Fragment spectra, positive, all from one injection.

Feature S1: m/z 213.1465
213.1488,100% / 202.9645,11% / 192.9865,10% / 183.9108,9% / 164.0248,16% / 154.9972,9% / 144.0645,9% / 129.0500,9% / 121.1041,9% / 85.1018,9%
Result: Best ion formula, uncertain: C12H21O3+. This scan alone may not settle the call. Elutes at 3.8 min.

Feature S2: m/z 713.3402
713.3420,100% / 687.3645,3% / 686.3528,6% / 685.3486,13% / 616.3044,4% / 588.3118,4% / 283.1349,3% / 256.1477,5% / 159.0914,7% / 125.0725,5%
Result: Best ion formula, uncertain: C37H45N8O7+. This scan alone may not settle the call. Confidence 0.74. Elutes at 3.9 min.
Peak assignments: 713.3420 C37H45N8O7+ precursor; 685.3486 C36H45N8O6+; 283.1349 C7H19N6O6+; 159.0914 C10H11N2+

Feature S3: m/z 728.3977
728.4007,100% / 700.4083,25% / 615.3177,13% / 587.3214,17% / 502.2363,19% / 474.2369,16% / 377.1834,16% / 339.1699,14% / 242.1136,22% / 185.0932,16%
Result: Best ion formula, uncertain: C36H54N7O9+. Confidence 0.66. Elutes at 3.9 min.
Peak assignments: 728.4007 C36H54N7O9+ precursor; 615.3177 C35H43N4O6+; 339.1699 C20H23N2O3+
Chance of each structure for C36H53N7O9 [M+H]+: CC(C)CC1NC(=O)C(Cc2ccc(O)cc2)NC(=O)CNC(=O)C(CO)NC(=O)C2CCCN2C(=O)C2CCCN2C(=O)C(CC(C)C)NC1=O, p=23%; Citrusin III, CC(C)CC1NC(=O)C2CCCN2C(=O)C(CO)NC(=O)CNC(=O)C(Cc2ccc(O)cc2)NC(=O)C2CCCN2C(=O)C(CC(C)C)NC1=O, p=7%; none of these, p=70%

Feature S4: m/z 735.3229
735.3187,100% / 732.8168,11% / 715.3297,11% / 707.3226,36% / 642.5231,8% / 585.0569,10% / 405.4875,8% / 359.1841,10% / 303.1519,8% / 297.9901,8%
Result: Best ion formula, uncertain: C37H44N8NaO7+. This ion alone may not settle the call. Confidence 0.74. Elutes at 3.9 min.
Peak assignments: 735.3187 C37H44N8NaO7+ precursor; 707.3226 C36H44N8NaO6+

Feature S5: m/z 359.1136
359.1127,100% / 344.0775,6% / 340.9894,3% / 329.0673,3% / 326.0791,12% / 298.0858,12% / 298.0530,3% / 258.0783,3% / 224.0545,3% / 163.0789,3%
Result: Best ion formula, uncertain: C19H19O7+. Elutes at 4.0 min.

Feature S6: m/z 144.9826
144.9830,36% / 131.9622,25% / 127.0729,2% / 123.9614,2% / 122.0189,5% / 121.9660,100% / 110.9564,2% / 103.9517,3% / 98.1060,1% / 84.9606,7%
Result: Best ion formula, uncertain: C5H2N2NaS+. This scan alone may not settle the call. Much of the strong signal is not assigned to this ion. Elutes at 4.1 min.

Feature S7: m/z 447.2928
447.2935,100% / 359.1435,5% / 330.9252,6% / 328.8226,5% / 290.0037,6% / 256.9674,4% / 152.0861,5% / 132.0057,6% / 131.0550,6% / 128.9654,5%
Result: Ion formula C21H44NaO8+; adduct and structure open. This ion alone may not settle the call. Elutes at 4.3 min.

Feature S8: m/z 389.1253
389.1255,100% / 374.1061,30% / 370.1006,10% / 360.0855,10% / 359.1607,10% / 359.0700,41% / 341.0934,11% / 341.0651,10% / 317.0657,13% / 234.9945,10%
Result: Ion formula C20H21O8+; adduct and structure open. This scan alone may not settle the call. Elutes at 4.4 min.

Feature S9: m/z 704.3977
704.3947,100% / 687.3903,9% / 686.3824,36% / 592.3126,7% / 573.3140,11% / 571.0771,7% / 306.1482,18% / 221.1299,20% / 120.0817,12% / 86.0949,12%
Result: Likely formula C34H53N7O9 ([M+H]+, ion C34H54N7O9+). This scan alone may not settle the call. Confidence 0.82. Elutes at 4.5 min.
Peak assignments: 704.3947 C34H54N7O9+ precursor; 686.3824 C34H52N7O8+; 592.3126 C32H42N5O6+; 306.1482 C20H20NO2+; 120.0817 C8H10N+; 86.0949 C5H12N+

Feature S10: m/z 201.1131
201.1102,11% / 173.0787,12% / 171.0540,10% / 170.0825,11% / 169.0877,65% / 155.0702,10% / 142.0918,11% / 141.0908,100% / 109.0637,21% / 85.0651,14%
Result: Best ion formula, uncertain: C10H17O4+. Confidence 0.54. Elutes at 4.6 min.
Peak assignments: 201.1102 C10H17O4+ precursor; 155.0702 C8H11O3+; 141.0908 C8H13O2+; 109.0637 C7H9O+; 85.0651 C5H9O+
Chance of each structure for C10H16O4 [M+H]+: methyl 2-(3-acetyloxycyclopentyl)acetate, COC(=O)CC1CCC(OC(C)=O)C1, p=7%; dimethyl 2-methyl-5-methylidenehexanedioate, C=C(CCC(C)C(=O)OC)C(=O)OC, p=3%; dimethyl (E)-2,5-dimethylhex-2-enedioate, COC(=O)C(C)=CCC(C)C(=O)OC, p=3%; none of these, p=87%

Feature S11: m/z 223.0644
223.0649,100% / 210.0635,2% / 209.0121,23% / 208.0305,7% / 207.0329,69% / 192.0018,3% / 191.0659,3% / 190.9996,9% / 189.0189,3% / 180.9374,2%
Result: Likely siloxane background ion. Confidence 0.95. Elutes at 4.8 min.

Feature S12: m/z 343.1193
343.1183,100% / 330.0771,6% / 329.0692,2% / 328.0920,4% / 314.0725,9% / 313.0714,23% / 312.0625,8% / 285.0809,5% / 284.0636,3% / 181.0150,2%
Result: Ion formula C19H19O6+; adduct and structure open. This scan alone may not settle the call. Elutes at 4.9 min.

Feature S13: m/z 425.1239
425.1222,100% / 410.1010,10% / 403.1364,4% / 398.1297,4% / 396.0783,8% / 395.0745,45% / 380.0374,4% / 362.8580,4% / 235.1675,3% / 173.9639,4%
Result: Likely formula C21H22O8 ([M+Na]+, ion C21H22NaO8+). This scan alone may not settle the call. Confidence 0.78. Elutes at 5.3 min.
Peak assignments: 425.1222 C21H22NaO8+ precursor; 395.0745 C19H16NaO8+

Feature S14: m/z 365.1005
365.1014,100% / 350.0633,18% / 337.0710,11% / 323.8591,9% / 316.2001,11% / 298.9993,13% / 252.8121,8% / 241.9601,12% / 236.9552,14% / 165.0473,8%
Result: Ion formula C19H18NaO6+; adduct and structure open. This scan alone may not settle the call. Elutes at 5.3 min.

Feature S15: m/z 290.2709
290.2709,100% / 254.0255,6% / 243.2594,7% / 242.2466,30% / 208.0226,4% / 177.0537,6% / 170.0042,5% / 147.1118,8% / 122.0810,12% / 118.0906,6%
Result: Best ion formula, uncertain: C16H36NO3+. This scan alone may not settle the call. Elutes at 5.5 min.

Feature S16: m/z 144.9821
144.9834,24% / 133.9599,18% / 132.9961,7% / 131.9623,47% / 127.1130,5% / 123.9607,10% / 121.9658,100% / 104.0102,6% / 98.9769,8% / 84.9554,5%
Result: Likely inorganic or metal-containing ion. Confidence 0.80. Elutes at 5.5 min.

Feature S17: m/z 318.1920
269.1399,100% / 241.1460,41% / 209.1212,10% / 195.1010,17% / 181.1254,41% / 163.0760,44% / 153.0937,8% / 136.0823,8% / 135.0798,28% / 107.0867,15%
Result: Likely formula C15H24O6 ([M+NH4]+, ion C15H28NO6+). This scan alone may not settle the call. Confidence 0.92. Elutes at 5.7 min.
Peak assignments: 269.1399 C14H21O5+; 163.0760 C10H11O2+; 135.0798 C9H11O+

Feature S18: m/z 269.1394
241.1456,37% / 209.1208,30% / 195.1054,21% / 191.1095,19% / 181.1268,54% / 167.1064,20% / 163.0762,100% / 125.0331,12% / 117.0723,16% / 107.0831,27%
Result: Ion formula C14H21O5+; adduct and structure open. This scan alone may not settle the call. Much of the strong signal is not assigned to this ion. Elutes at 5.8 min.

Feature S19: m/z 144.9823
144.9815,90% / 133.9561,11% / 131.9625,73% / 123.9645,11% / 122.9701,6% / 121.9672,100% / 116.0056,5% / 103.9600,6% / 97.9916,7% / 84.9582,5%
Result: Likely inorganic or metal-containing ion. Confidence 0.80. Elutes at 5.9 min.

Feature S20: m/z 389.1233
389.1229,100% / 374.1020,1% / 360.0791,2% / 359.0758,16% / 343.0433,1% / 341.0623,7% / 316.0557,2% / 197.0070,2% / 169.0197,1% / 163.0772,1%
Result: [M+H]+ of C20H20O8; a weak lead is 5-Demethylnobiletin, COc1ccc(-c2cc(=O)c3c(O)c(OC)c(OC)c(OC)c3o2)cc1OC or something close to it. Class: Flavonoids. This scan alone may not settle the call. Confidence 0.54. Elutes at 6.1 min.
Peak assignments: 389.1229 C20H21O8+ precursor; 359.0758 C18H15O8+; 341.0623 C18H13O7+; 197.0070 C8H5O6+
Chance of each structure for C20H20O8 [M+H]+: 5-Demethylnobiletin, COc1ccc(-c2cc(=O)c3c(O)c(OC)c(OC)c(OC)c3o2)cc1OC, p=10%; UNII-8YB4C23QVN, COc1ccc(-c2cc(=O)c3c(OC)c(OC)c(O)c(OC)c3o2)cc1OC, p=10%; 4'-hydroxy-3',5,6,7,8-pentamethoxyflavone, COc1cc(-c2cc(=O)c3c(OC)c(OC)c(OC)c(OC)c3o2)ccc1O, p=3%; COc1ccc(-c2cc(=O)c3c(OC)c(OC)c(OC)c(O)c3o2)cc1OC, p=3%; none of these, p=74%

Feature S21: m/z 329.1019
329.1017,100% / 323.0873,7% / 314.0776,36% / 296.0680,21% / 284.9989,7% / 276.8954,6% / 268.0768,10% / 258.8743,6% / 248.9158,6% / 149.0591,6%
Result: Likely formula C18H16O6 ([M+H]+, ion C18H17O6+). Elutes at 6.1 min.

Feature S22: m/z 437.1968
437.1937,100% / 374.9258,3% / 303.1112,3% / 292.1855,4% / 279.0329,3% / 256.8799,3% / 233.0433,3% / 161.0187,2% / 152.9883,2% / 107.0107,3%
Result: Best ion formula, uncertain: C24H30NaO6+. This ion alone may not settle the call. Elutes at 6.1 min.

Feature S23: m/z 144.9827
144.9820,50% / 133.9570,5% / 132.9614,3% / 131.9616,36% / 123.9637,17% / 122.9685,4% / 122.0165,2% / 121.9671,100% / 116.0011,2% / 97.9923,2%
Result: Likely inorganic or metal-containing ion. Confidence 0.80. Elutes at 6.6 min.

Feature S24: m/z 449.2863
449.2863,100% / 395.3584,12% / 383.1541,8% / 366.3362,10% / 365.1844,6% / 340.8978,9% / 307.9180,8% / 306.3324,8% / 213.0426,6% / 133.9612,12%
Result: Ion formula C24H42NaO6+; adduct and structure open. This ion alone may not settle the call. Elutes at 7.6 min.

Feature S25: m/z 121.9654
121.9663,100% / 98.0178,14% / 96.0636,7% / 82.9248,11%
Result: Likely inorganic or metal-containing ion. This scan alone may not settle the call. Confidence 0.71. Elutes at 7.6 min.

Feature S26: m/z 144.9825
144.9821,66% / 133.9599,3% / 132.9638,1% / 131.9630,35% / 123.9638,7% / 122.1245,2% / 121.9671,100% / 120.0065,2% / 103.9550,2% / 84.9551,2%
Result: Likely inorganic or metal-containing ion. Confidence 0.80. Elutes at 7.8 min.

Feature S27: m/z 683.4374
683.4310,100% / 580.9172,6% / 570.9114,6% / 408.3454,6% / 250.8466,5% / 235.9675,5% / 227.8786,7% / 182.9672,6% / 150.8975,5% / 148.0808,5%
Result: Best ion formula, uncertain: C35H64NaO11+. This ion alone may not settle the call. Elutes at 8.2 min.

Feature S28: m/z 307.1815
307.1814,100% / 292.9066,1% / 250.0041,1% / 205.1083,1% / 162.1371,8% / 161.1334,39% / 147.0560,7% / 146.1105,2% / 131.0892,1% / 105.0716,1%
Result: Ion formula C20H23N2O+; adduct and structure open. This scan alone may not settle the call. Elutes at 8.3 min.

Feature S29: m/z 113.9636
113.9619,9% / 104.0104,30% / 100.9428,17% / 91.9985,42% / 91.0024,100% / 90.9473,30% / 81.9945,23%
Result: Likely inorganic or metal-containing ion. This scan alone may not settle the call. Confidence 0.68. Elutes at 8.3 min.

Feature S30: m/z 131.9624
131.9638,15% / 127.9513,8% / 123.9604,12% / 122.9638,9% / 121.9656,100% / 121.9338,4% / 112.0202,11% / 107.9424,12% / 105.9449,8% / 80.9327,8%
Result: Likely inorganic or metal-containing ion. This scan alone may not settle the call. Confidence 0.75. Elutes at 8.6 min.

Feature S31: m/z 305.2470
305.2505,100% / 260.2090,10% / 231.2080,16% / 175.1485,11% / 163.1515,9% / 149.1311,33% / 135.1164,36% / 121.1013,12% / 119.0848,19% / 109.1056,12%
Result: Tentative formulas, best first: C20H33O2+ (score 0.68, explains 51%). Top candidate: [M+H]+ of C20H32O2. Under C20H33O2+: assigned ions: 175.1485 C13H19+, 149.1311 C11H17+, 135.1164 C10H15+, 121.1013 C9H13+, 119.0848 C9H11+. Elutes at 8.8 min.

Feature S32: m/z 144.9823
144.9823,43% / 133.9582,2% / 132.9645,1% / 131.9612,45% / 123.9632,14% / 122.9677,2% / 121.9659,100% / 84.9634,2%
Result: Likely inorganic or metal-containing ion. Confidence 0.80. Elutes at 8.9 min.

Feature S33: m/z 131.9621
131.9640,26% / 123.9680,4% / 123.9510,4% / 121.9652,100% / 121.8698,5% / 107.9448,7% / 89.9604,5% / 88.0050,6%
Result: Likely inorganic or metal-containing ion. This scan alone may not settle the call. Confidence 0.75. Elutes at 9.2 min.

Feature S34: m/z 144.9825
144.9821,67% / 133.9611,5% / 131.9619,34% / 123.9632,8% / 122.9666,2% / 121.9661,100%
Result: Likely inorganic or metal-containing ion. Confidence 0.80. Elutes at 9.8 min.

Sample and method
Sample origin: Citrus sinensis
Acquired on: maXis 4G
Preparation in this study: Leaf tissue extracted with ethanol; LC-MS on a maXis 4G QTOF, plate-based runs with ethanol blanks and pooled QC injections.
Extract: ethanol
Strain: Valencia orange
Material: leaf
Dataset: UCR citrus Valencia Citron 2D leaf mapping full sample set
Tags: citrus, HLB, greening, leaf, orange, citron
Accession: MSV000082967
